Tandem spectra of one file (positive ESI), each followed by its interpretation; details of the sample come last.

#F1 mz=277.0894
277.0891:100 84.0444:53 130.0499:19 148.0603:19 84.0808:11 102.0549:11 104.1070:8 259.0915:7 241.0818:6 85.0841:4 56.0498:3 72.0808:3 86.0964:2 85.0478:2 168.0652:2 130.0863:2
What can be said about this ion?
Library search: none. No formula scored well. Low-mass fragments fit 148.0603 C5H10NO4+, 130.0499 C5H8NO3+, 102.0549 C4H8NO2+, 84.0808 C5H10N+, 84.0444 C4H6NO+, 72.0808 C4H10N+, 56.0498 C3H6N+. Retention 20 s.

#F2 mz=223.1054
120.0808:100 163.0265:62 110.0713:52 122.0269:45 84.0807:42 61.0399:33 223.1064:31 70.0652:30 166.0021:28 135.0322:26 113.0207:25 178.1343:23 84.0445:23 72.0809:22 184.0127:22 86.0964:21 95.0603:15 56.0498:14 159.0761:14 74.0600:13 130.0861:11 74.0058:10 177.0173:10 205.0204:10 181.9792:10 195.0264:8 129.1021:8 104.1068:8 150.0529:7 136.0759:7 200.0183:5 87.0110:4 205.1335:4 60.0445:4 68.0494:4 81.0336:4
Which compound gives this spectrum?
Best ion formula, uncertain: C9H16N2NaO3+. Another ion of the same compound would help confirm this. Estimated probability 0.73. Retention 21 s.
Assigned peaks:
  m/z 223.1064 C9H16N2NaO3+ (precursor)
  m/z 159.0761 C6H11N2O3+ (loss of C3H5Na)
  m/z 150.0529 C6H9NNaO2+ (loss of C3H7NO)
  m/z 136.0759 C8H10NO+ (loss of CH6NNaO2)
  m/z 130.0861 C6H12NO2+ (loss of C3H4NNaO)
  m/z 129.1021 C6H13N2O+ (loss of C3H3NaO2)
  m/z 120.0808 C8H10N+
  m/z 113.0207 C3H6NaO3+
  m/z 104.1068 C5H14NO+
  m/z 95.0603 C5H7N2+
  m/z 86.0964 C5H12N+
  m/z 84.0807 C5H10N+
  m/z 84.0445 C4H6NO+
  m/z 81.0336 C5H5O+
  m/z 74.0600 C3H8NO+
  m/z 72.0809 C4H10N+
  m/z 70.0652 C4H8N+
  m/z 68.0494 C4H6N+
  m/z 60.0445 C2H6NO+
  m/z 56.0498 C3H6N+

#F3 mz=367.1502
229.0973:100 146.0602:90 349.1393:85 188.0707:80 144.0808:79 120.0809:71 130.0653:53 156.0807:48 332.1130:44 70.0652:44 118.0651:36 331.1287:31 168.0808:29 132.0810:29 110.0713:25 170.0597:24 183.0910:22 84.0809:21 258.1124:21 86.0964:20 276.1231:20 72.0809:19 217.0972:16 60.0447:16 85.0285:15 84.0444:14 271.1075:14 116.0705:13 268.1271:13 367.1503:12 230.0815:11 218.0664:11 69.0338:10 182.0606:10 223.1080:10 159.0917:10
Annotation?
[M+H]+ of C17H22N2O7; best candidate, uncertain: 1-beta-D-Glucopyranosyl-L-tryptophan, NC(Cc1cn(C2OC(CO)C(O)C(O)C2O)c2ccccc12)C(=O)O. Class: Nucleoside and nucleotide analogues. Estimated probability 0.67. Retention 84 s.
Chance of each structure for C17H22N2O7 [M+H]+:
  1-beta-D-Glucopyranosyl-L-tryptophan, NC(Cc1cn(C2OC(CO)C(O)C(O)C2O)c2ccccc12)C(=O)O (67%)
  Tryptophan 2-C-mannoside, NC(Cc1c(C2OC(CO)C(O)C(O)C2O)[nH]c2ccccc12)C(=O)O (9%)
  something else (24%)
Assigned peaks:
  m/z 367.1503 C17H23N2O7+ (precursor)
  m/z 349.1393 C17H21N2O6+ (loss of H2O)
  m/z 332.1130 C17H18NO6+ (loss of H2O + NH3)
  m/z 331.1287 C17H19N2O5+ (loss of 2 H2O)
  m/z 276.1231 C15H18NO4+ (loss of C2H5NO3)
  m/z 271.1075 C15H15N2O3+ (loss of C2H8O4)
  m/z 258.1124 C15H16NO3+
  m/z 230.0815 C13H12NO3+
  m/z 229.0973 C13H13N2O2+
  m/z 223.1080 C11H15N2O3+
  m/z 218.0664 C8H12NO6+
  m/z 217.0972 C12H13N2O2+
  m/z 188.0707 C11H10NO2+
  m/z 183.0910 C12H11N2+
  m/z 182.0606 C12H8NO+
  m/z 170.0597 C11H8NO+
  m/z 168.0808 C12H10N+
  m/z 159.0917 C10H11N2+
  m/z 156.0807 C11H10N+
  m/z 146.0602 C9H8NO+
  m/z 144.0808 C10H10N+
  m/z 132.0810 C9H10N+
  m/z 130.0653 C9H8N+
  m/z 120.0809 C8H10N+
  m/z 118.0651 C8H8N+
  m/z 116.0705 C5H10NO2+
  m/z 86.0964 C5H12N+
  m/z 85.0285 C4H5O2+
  m/z 84.0809 C5H10N+
  m/z 84.0444 C4H6NO+
  m/z 72.0809 C4H10N+
  m/z 70.0652 C4H8N+
  m/z 69.0338 C4H5O+
  m/z 60.0447 C2H6NO+

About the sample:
Source: Mus musculus
Instrument: Q Exactive
Study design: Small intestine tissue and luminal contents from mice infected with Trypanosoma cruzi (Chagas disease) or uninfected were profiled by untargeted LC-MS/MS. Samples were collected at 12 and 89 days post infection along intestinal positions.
Run details: treatment: uninfected control; material: small intestine contents; time: 12 days post infection; method: C8 reverse phase, positive mode, Q Exactive ddMS2
Study: Mice GIMap Small-Intestine Positive
